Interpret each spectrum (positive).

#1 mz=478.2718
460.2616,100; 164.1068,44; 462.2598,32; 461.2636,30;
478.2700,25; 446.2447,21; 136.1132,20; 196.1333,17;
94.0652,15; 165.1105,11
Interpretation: Mass differences fit H2O to 460.2616, CH4O to 446.2447. Small ions: 94.0652 C6H8N+. RT 5.8 min.

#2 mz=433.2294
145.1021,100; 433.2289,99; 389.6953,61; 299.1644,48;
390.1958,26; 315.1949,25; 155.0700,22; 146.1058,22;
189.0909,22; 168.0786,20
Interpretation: Small ions: 145.1021 C11H13+. RT 6.7 min.

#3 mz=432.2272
432.2271,100 "C23H36ClNNaO3+ (precursor)"; 353.2312,5 "C21H32NNaO2+•"; 263.1957,5; 299.1502,4 "C16H22NNaO3+•";
147.0835,3
Interpretation: C23H36ClNNaO3+; most likely C23H36ClNO3 as [M+Na]+. No structure assigned. Another ion of the same compound would help confirm this. Confidence 0.75. RT 5.7 min.

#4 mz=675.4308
196.1335,100 "C11H18NO2+"; 197.1370,14; 480.3088,10; 166.0828,5 "C4H12N3O4+";
481.3100,4; 675.4233,3; 214.1451,3; 673.3984,2;
252.1626,2
Interpretation: Tentative composition C36H59N4O8+. Another ion of the same compound would help confirm this. Confidence 0.68. RT 6.3 min.

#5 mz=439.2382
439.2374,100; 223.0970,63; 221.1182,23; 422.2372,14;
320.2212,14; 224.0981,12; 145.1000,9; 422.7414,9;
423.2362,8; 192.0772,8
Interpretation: Unassigned. RT 5.9 min.

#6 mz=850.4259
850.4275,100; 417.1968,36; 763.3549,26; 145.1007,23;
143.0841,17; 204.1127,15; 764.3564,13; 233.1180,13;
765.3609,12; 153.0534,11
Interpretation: Small ions: 145.1007 C11H13+. RT 6.8 min.

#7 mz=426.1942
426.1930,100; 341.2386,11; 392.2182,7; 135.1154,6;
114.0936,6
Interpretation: Tentative composition C24H29ClN3O2+. This scan alone may not settle the call. RT 6.1 min.

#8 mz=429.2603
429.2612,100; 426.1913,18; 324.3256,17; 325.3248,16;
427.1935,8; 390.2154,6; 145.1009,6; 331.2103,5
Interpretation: Composition C24H38NaO5+; not identified further. This scan alone may not settle the call. RT 6.5 min.

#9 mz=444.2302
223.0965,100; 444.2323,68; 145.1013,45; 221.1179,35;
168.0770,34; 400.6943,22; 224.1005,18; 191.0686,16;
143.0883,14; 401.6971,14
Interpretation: Small ions: 145.1013 C11H13+. RT 5.7 min.

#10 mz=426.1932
426.1945,100 "C24H29ClN3O2+ (precursor)"; 390.2174,18 "C24H28N3O2+ loss of HCl"; 139.1131,11; 161.0942,11 "C9H11N3+•";
135.1166,9 "C10H15+"; 197.0747,8; 391.2142,8; 354.2338,7;
143.0853,6 "C11H11+"; 392.2079,6
Interpretation: Tentative composition C24H29ClN3O2+. This scan alone may not settle the call. Confidence 0.59. RT 6.1 min.

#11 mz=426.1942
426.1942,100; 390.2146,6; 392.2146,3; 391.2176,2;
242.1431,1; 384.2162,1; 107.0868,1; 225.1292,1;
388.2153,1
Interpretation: Tentative composition C24H29ClN3O2+. This scan alone may not settle the call. RT 6.2 min.

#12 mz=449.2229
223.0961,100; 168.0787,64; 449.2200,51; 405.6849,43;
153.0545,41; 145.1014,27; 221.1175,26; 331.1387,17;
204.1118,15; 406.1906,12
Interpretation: Small ions: 145.1014 C11H13+. RT 5.5 min.

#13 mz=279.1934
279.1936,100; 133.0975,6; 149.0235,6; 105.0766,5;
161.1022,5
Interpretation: Tentative composition C15H28NaO3+. This scan alone may not settle the call. RT 5.3 min.

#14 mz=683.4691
353.2308,100; 354.2337,15; 263.1985,14 "C15H28NaO2+"; 319.2228,7 "C18H32NaO3+";
321.2039,6; 264.2007,3; 355.2319,2
Interpretation: Tentative composition C36H68NaO10+. Confidence 0.89. RT 5.6 min.

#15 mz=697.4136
697.4145,100 "C36H58N4NaO8+ (precursor)"; 387.2166,14; 196.1341,10 "C11H18NO2+"; 218.1152,6 "C11H17NNaO2+";
487.2700,4 "C28H39O7+"; 338.1011,4; 428.1933,4
Interpretation: Tentative composition C36H58N4NaO8+. This scan alone may not settle the call. Confidence 0.72. RT 6.3 min.
Chance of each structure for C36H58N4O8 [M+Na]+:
- Veraguamide H, C#CCCCC1OC(=O)C(C(C)C)N(C)C(=O)C2CCCN2C(=O)C(C(C)C)OC(=O)C(C(C)C)N(C)C(=O)C(C(C)C)NC(=O)C1C: 0.32
- not listed: 0.68

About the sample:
Species: Cyanobacteria
Mass spectrometer: maXis
Study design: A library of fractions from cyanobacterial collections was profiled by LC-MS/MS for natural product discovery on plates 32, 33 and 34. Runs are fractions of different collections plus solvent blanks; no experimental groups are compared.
Dataset: Cyanobacteria Plate 32 33 34
Repository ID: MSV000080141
